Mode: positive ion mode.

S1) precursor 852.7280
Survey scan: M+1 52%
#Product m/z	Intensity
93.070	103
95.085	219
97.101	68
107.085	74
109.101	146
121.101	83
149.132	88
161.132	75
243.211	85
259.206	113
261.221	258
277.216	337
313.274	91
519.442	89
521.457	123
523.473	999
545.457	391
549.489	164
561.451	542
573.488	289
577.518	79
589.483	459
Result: Likely formula C51H94O8 ([M+NH4]+, ion C51H98NO8+). RT 594 s. Collision energy 35.
Peak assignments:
  577.518 = C37H69O4+
  549.489 = C35H65O4+
  523.473 = C33H63O4+
  521.457 = C33H61O4+
  519.442 = C33H59O4+
  313.274 = C19H37O3+
  277.216 = C18H29O2+
  261.221 = C18H29O+
  259.206 = C18H27O+
  243.211 = C18H27+
  161.132 = C12H17+
  149.132 = C11H17+
  121.101 = C9H13+
  109.101 = C8H13+
  107.085 = C8H11+
  97.101 = C7H13+
  95.085 = C7H11+
  93.070 = C7H9+

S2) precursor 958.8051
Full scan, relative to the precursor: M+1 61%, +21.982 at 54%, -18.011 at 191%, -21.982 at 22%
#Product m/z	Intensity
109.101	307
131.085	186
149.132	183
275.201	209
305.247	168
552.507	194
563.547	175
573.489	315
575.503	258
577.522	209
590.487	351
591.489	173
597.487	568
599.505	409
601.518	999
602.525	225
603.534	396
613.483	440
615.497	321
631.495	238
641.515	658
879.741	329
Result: Ion formula probably C59H108NO8+. A better scan would help confirm this. RT 594 s. Collision energy 35.
Peak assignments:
  879.741 = C57H99O6+ loss of C2H9NO2
  641.515 = C41H69O5+
  631.495 = C39H67O6+
  615.497 = C39H67O5+
  613.483 = C39H65O5+
  603.534 = C39H71O4+
  602.525 = C39H70O4+•
  601.518 = C39H69O4+
  599.505 = C39H67O4+
  597.487 = C39H65O4+
  577.522 = C40H67NO+•
  575.503 = C37H67O4+
  573.489 = C37H65O4+
  305.247 = C20H33O2+
  275.201 = C18H27O2+
  149.132 = C11H17+
  131.085 = C10H11+
  109.101 = C8H13+

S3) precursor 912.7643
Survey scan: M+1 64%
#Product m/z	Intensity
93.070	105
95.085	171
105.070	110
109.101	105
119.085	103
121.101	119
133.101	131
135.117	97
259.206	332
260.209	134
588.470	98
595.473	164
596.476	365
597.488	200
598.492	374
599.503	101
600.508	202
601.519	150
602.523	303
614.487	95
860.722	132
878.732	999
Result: Ion formula probably C57H102NO7+. RT 595 s. Collision energy 35.
Peak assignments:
  878.732 = C57H98O6+•
  860.722 = C57H96O5+•
  601.519 = C39H69O4+
  599.503 = C39H67O4+
  597.488 = C39H65O4+
  595.473 = C39H63O4+
  259.206 = C18H27O+
  135.117 = C10H15+
  133.101 = C10H13+
  121.101 = C9H13+
  119.085 = C9H11+
  109.101 = C8H13+
  105.070 = C8H9+
  95.085 = C7H11+
  93.070 = C7H9+

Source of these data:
Organism or sample type: Homo sapiens
MS platform: Obitrap ID-X Tribrid
Sample: method: reversed-phase C18, positive ESI, lipidomics; time: 2-10 days (fresh, pre-placement); material: tibial bone; clinical group: deceased body donor; decomposition stage: Fresh
Study: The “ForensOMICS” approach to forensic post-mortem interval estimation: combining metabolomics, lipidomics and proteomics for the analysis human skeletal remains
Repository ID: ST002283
